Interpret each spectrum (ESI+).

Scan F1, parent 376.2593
376.2596,9999 (C21H34N3O3+ (precursor))
303.1872,357
302.1865,1915 (C17H24N3O2+ (loss of C4H10O))
293.1866,825 (C16H25N2O3+ (loss of C5H9N))
292.2012,2035 (C16H26N3O2+ (loss of C5H8O))
275.1765,1072
219.1117,328 (C12H15N2O2+)
218.1286,992 (C12H16N3O+)
210.1137,280
209.1279,2571 (C11H17N2O2+)
208.1445,867 (C11H18N3O+)
126.0548,429 (C6H8NO2+)
125.0699,402 (C6H9N2O+)
Likely CC(C)(C)C(=O)Nc1cc(NC(=O)C(C)(C)C)cc(NC(=O)C(C)(C)C)c1 (C21H33N3O3, [M+H]+). Likely class: Benzene and substituted derivatives. RT 594 s.
Ranked candidates for C21H33N3O3 [M+H]+: CC(C)(C)C(=O)Nc1cc(NC(=O)C(C)(C)C)cc(NC(=O)C(C)(C)C)c1 (71%) | none of these (29%)

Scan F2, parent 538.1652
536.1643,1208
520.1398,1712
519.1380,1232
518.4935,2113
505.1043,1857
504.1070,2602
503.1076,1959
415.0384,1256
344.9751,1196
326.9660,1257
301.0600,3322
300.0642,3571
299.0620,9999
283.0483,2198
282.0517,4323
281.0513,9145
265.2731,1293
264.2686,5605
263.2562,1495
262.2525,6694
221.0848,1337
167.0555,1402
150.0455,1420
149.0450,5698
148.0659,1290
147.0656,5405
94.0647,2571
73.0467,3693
By mass alone: 94.0647 C6H8N+. No formula scored well. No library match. RT 1270 s.

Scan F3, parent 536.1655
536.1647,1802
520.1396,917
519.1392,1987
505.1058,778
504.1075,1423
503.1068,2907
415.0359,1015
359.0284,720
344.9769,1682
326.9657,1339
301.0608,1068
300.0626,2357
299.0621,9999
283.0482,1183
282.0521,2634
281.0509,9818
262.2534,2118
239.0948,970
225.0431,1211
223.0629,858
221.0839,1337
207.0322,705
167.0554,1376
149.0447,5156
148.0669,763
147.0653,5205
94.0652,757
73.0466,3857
Neutral losses: NH3 to 519.1392. By mass alone: 94.0652 C6H8N+. No formula scored well. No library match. RT 1274 s.

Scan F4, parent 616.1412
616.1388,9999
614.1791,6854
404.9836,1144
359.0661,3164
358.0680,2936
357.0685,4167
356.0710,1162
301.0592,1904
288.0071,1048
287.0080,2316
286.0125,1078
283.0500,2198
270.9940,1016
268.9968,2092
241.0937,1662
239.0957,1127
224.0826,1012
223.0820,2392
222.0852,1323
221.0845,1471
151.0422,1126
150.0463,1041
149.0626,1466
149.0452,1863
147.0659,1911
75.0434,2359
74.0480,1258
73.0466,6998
By mass alone: 149.0452 C6H5N4O+, 75.0434 C3H7O2+. No formula scored well. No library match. RT 1345 s.

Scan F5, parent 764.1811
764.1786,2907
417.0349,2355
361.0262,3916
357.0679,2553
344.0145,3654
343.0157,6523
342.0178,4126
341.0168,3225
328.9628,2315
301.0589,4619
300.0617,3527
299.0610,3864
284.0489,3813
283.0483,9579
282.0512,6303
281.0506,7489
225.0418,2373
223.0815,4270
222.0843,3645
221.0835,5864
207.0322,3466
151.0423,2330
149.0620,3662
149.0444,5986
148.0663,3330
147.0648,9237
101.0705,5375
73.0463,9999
By mass alone: 149.0444 C5H9O5+, 101.0705 C4H9N2O+. No formula scored well. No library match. RT 1406 s.

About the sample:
Acquired on: impact II
Sample: run type: blank
Title: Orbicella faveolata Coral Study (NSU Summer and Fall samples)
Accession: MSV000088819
